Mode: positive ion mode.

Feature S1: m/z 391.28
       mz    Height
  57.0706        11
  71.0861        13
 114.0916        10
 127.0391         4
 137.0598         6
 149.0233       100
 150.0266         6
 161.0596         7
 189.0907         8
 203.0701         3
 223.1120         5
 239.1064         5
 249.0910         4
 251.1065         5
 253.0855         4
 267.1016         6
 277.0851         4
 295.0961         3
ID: By mass alone: 149.0233 C8H5O3+, 114.0916 C6H12NO+, 71.0861 C5H11+. Commonly read as 149.0233 (phthalate), though other structures fit. RT = 2.1 min

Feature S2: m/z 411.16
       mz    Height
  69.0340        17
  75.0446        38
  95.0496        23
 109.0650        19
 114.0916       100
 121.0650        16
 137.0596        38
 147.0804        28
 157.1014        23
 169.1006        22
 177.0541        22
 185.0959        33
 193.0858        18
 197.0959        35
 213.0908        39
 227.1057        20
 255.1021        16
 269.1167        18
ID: By mass alone: 157.1014 C12H13+, 147.0804 C10H11O+, 121.0650 C8H9O+, 114.0916 C6H12NO+, 109.0650 C7H9O+, 95.0496 C6H7O+, 75.0446 C3H7O2+, 69.0340 C4H5O+. RT = 2.1 min

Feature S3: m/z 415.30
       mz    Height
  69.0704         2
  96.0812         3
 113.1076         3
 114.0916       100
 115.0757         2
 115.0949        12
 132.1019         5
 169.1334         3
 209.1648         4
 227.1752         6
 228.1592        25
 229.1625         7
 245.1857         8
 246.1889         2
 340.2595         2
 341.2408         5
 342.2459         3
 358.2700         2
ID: By mass alone: 114.0916 C6H12NO+. RT = 2.1 min

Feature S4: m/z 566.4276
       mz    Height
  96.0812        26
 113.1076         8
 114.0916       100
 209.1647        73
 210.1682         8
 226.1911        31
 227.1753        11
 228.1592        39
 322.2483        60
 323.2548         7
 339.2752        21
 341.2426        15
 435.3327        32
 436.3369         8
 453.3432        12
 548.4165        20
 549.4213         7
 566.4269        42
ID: By mass alone: 114.0916 C6H12NO+, 113.1076 C6H13N2+, 96.0812 C6H10N+. RT = 2.1 min

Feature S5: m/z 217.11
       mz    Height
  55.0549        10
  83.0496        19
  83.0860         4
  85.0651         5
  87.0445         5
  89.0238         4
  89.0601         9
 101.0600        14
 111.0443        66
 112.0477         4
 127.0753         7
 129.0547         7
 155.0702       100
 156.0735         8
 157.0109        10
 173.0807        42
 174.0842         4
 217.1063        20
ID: By mass alone: 83.0496 C5H7O+. RT = 2.1 min

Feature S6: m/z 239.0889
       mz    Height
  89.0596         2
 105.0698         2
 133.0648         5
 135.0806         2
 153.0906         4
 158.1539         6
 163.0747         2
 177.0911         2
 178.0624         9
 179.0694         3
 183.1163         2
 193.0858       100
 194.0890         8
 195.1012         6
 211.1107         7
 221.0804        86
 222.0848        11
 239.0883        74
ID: No confident match or formula. RT = 2.1 min

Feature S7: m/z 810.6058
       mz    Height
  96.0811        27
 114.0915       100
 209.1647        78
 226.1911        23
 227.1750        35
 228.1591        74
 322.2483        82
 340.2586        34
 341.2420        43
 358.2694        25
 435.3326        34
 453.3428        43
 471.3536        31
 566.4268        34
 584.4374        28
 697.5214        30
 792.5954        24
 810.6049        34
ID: By mass alone: 114.0915 C6H12NO+, 96.0811 C6H10N+. RT = 2.1 min

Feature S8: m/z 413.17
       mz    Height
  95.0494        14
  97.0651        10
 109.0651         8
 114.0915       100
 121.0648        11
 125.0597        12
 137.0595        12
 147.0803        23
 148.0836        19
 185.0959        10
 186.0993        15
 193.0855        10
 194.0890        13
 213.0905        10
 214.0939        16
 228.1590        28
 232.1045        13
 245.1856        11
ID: By mass alone: 147.0803 C10H11O+, 125.0597 C7H9O2+, 121.0648 C8H9O+, 114.0915 C6H12NO+, 109.0651 C7H9O+, 97.0651 C6H9O+, 95.0494 C6H7O+. RT = 2.1 min

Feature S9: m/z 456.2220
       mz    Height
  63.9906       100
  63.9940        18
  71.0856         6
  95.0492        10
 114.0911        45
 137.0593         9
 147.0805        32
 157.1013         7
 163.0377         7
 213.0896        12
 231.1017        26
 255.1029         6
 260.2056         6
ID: By mass alone: 157.1013 C12H13+, 114.0911 C6H12NO+, 95.0492 C6H7O+, 71.0856 C5H11+. RT = 2.1 min

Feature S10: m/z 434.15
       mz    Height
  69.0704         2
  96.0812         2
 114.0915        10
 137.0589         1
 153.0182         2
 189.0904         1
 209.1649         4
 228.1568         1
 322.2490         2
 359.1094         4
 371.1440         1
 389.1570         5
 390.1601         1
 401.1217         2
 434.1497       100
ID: Tentative composition C20H26NaO9+. The selected precursor is its M+1 isotope peak. RT = 2.2 min

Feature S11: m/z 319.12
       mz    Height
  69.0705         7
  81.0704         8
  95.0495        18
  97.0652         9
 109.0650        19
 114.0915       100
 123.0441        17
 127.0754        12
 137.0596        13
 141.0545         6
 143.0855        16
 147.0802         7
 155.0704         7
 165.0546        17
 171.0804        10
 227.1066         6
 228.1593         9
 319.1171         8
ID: By mass alone: 171.0804 C12H11O+, 155.0704 C8H11O3+, 147.0802 C10H11O+, 143.0855 C11H11+, 141.0545 C7H9O3+, 127.0754 C7H11O2+, 123.0441 C7H7O2+, 114.0915 C6H12NO+, 109.0650 C7H9O+, 97.0652 C6H9O+, 95.0495 C6H7O+, 81.0704 C6H9+, 69.0705 C5H9+. RT = 2.2 min

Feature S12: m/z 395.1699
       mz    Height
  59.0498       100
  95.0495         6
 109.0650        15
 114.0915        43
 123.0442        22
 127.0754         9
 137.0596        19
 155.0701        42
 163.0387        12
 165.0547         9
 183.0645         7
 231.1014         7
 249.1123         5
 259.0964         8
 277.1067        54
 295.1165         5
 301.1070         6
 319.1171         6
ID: By mass alone: 155.0701 C8H11O3+, 127.0754 C7H11O2+, 123.0442 C7H7O2+, 114.0915 C6H12NO+, 109.0650 C7H9O+, 95.0495 C6H7O+. RT = 2.2 min

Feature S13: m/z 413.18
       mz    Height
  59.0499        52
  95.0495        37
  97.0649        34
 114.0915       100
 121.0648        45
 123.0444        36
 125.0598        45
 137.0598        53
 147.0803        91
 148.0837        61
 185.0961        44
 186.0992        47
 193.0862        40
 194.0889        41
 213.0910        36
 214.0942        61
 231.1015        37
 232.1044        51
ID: By mass alone: 147.0803 C10H11O+, 125.0598 C7H9O2+, 123.0444 C7H7O2+, 121.0648 C8H9O+, 114.0915 C6H12NO+, 97.0649 C6H9O+, 95.0495 C6H7O+. RT = 2.2 min

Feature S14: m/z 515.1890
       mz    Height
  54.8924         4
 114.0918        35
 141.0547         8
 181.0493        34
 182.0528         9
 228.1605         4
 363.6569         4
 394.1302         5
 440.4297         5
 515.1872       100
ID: By mass alone: 141.0547 C7H9O3+, 114.0918 C6H12NO+. RT = 2.2 min

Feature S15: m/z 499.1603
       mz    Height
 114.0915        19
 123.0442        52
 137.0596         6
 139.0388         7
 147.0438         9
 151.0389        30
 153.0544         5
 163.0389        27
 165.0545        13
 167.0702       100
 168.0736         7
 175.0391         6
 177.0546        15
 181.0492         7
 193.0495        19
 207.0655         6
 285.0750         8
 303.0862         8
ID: By mass alone: 153.0544 C8H9O3+, 151.0389 C8H7O3+, 139.0388 C7H7O3+, 123.0442 C7H7O2+, 114.0915 C6H12NO+. RT = 2.2 min

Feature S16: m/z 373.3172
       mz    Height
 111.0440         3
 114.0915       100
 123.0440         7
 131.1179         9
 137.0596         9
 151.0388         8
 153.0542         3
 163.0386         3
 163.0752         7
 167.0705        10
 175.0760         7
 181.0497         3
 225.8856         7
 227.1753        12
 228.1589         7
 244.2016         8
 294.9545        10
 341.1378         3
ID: By mass alone: 167.0705 C9H11O3+, 151.0388 C8H7O3+, 131.1179 C6H15N2O+, 123.0440 C7H7O2+, 114.0915 C6H12NO+. RT = 2.2 min

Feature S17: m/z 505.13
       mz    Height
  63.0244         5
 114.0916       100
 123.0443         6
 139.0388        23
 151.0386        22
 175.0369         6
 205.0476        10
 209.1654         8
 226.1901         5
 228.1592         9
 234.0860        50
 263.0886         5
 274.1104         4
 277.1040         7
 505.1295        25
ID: By mass alone: 139.0388 C7H7O3+, 123.0443 C7H7O2+, 114.0916 C6H12NO+. RT = 2.2 min

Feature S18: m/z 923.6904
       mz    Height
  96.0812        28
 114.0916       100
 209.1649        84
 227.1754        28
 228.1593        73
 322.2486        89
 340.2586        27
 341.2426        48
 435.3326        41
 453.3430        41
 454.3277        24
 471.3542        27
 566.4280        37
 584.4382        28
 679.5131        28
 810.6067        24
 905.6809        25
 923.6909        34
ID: By mass alone: 114.0916 C6H12NO+, 96.0812 C6H10N+. RT = 2.2 min

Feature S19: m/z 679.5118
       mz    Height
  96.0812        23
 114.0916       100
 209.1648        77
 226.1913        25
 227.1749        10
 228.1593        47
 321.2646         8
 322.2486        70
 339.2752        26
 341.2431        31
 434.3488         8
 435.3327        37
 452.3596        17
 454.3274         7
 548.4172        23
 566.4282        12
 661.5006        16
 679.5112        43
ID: By mass alone: 114.0916 C6H12NO+, 96.0812 C6H10N+. RT = 2.3 min

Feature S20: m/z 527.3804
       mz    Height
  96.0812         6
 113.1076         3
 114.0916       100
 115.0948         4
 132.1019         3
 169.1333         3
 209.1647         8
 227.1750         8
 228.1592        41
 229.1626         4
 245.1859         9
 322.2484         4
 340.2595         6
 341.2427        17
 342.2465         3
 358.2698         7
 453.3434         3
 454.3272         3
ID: By mass alone: 114.0916 C6H12NO+, 96.0812 C6H10N+. RT = 2.3 min

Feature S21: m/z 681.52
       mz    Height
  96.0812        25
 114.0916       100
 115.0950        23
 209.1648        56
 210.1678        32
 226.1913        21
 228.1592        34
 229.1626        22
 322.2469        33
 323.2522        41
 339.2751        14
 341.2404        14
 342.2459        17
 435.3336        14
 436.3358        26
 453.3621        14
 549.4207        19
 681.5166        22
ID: By mass alone: 114.0916 C6H12NO+, 96.0812 C6H10N+. RT = 2.3 min

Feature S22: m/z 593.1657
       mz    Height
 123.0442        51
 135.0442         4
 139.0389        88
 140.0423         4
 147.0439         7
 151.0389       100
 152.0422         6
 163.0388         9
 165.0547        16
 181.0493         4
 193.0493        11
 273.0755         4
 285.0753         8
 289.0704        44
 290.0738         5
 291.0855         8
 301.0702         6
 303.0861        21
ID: By mass alone: 151.0389 C8H7O3+, 139.0389 C7H7O3+, 123.0442 C7H7O2+. RT = 2.3 min

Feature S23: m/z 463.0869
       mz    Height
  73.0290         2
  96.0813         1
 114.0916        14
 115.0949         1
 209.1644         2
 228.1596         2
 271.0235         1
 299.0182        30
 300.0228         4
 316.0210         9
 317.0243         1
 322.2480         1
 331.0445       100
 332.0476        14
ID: By mass alone: 114.0916 C6H12NO+. RT = 2.3 min

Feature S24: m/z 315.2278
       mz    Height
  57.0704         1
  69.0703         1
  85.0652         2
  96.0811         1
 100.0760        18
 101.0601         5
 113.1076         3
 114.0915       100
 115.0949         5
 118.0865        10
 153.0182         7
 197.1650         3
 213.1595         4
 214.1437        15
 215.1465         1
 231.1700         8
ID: By mass alone: 118.0865 C5H12NO2+, 114.0915 C6H12NO+, 101.0601 C5H9O2+, 100.0760 C5H10NO+. RT = 2.3 min

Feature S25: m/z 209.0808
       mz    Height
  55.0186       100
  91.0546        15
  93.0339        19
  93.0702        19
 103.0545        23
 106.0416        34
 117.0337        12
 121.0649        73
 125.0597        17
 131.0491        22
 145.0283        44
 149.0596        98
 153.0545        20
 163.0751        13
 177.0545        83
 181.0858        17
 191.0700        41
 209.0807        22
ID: By mass alone: 153.0545 C8H9O3+, 131.0491 C9H7O+, 125.0597 C7H9O2+, 121.0649 C8H9O+, 103.0545 C8H7+, 93.0702 C7H9+, 93.0339 C6H5O+, 91.0546 C7H7+. RT = 2.3 min

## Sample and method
Organism or sample type: Euphorbiaceae
MS platform: Q-Exactive Plus
Preparation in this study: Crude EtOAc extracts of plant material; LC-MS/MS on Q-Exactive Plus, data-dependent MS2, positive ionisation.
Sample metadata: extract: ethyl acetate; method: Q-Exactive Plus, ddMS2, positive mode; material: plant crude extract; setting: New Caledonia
Title: New Caledonian Euphorbiaceae part2
Accession: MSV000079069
